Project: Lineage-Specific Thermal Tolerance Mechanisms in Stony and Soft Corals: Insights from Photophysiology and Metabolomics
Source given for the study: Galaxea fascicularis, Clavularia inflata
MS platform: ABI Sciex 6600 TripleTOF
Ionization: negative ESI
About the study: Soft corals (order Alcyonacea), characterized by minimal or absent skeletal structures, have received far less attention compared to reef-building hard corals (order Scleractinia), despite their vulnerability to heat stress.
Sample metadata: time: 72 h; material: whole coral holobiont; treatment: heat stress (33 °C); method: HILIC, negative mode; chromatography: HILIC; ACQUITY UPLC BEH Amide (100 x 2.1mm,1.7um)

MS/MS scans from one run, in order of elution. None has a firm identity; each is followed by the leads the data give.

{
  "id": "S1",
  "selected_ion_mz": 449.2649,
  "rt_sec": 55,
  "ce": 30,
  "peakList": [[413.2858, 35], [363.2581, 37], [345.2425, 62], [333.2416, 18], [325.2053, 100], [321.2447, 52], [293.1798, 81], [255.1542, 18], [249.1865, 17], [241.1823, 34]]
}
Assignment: No formula scored well. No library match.

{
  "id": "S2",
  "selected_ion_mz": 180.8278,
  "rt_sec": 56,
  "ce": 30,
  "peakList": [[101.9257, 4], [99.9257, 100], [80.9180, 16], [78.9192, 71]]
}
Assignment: Likely inorganic or metal-containing ion.

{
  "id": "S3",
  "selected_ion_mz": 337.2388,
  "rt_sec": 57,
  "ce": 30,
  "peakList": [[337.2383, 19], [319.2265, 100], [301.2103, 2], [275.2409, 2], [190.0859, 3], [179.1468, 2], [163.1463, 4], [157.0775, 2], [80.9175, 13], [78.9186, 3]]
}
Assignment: C20H33O4-; most likely C20H34O4 as [M-H]-. No structure assigned. A better scan would help confirm this.
Peak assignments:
  319.2265 C20H31O3- (H2O lost)
  337.2383 C20H33O4- precursor
